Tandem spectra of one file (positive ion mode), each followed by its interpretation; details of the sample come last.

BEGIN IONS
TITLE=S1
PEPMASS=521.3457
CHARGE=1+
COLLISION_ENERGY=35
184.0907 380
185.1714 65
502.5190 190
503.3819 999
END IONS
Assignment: Tentative composition C26H51NO7P+. The selected precursor is its M+1 isotope peak. Observed at 2372 s.

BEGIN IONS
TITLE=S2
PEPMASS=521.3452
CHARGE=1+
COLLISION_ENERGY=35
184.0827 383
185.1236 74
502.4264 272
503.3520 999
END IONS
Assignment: Tentative composition C26H51NO7P+. The selected precursor is its M+1 isotope peak. Observed at 2373 s.

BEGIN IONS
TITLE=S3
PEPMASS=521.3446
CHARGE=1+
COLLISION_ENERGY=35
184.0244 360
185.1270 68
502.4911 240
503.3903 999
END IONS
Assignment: Tentative composition C26H51NO7P+. The selected precursor is its M+1 isotope peak. Observed at 2375 s.

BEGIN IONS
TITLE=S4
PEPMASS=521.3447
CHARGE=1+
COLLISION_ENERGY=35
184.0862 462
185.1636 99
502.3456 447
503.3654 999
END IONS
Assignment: Tentative composition C26H51NO7P+. The selected precursor is its M+1 isotope peak. Observed at 2376 s.

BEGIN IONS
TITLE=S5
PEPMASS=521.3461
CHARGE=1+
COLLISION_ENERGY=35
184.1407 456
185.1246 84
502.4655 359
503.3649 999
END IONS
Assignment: Tentative composition C26H51NO7P+. The selected precursor is its M+1 isotope peak. Observed at 2380 s.

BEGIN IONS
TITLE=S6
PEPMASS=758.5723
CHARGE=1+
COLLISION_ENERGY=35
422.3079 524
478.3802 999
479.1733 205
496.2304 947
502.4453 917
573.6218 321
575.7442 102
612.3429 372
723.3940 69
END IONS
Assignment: Tentative composition C42H81NO8P+. Confidence 0.65. Observed at 2381 s.
Peak formulas, by exact mass: 502.4453 C29H60NO5+

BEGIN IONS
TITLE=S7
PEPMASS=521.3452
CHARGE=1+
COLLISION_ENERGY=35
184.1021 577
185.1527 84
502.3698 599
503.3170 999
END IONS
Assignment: A weak lead: LPC 18:2, C26H51NO7P, [M]+. The selected precursor is its M+1 isotope peak. Confidence 0.63. Observed at 2381 s.

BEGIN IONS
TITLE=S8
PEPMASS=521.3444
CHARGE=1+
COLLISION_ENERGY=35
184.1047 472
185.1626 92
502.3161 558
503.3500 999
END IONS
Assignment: Tentative composition C26H51NO7P+. The selected precursor is its M+1 isotope peak. Observed at 2383 s.

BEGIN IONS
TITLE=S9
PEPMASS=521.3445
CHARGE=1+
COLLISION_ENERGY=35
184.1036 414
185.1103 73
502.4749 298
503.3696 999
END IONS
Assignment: Tentative composition C26H51NO7P+. The selected precursor is its M+1 isotope peak. Observed at 2384 s.

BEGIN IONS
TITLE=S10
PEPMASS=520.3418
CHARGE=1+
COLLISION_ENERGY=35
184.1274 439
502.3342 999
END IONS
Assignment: Tentative composition C26H51NO7P+. This scan alone may not settle the call. Confidence 0.70. Observed at 2386 s.
Peak formulas, by exact mass: 502.3342 C26H49NO6P+ loss of H2O

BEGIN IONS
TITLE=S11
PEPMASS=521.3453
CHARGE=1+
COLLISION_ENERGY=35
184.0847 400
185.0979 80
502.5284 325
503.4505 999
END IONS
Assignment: Tentative composition C26H51NO7P+. The selected precursor is its M+1 isotope peak. Observed at 2388 s.

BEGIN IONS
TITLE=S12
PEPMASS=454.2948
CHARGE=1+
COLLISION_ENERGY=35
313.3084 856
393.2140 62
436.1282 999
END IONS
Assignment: Tentative composition C21H45NO7P+. This scan alone may not settle the call. Some main peaks are unassigned, so the spectrum may be mixed. Observed at 2388 s.

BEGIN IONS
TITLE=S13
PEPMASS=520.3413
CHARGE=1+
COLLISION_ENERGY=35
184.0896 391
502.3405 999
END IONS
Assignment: Tentative composition C26H51NO7P+. This scan alone may not settle the call. Some main peaks are unassigned, so the spectrum may be mixed. Observed at 2389 s.

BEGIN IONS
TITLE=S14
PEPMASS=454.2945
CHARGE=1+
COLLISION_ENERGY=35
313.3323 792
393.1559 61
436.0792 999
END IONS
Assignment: Tentative composition C21H45NO7P+. This scan alone may not settle the call. Some main peaks are unassigned, so the spectrum may be mixed. Observed at 2389 s.

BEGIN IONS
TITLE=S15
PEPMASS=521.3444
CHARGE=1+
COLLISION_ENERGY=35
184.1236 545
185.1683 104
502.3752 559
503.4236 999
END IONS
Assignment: Tentative composition C26H51NO7P+. The selected precursor is its M+1 isotope peak. Observed at 2390 s.

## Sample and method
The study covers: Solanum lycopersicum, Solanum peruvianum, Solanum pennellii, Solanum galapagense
Acquired on: LTQ-FT (Thermo Fisher Scientific)
Sample metadata: organism: Solanum pimpinellifolium; cultivar: LA1589; tissue: fruit
Project: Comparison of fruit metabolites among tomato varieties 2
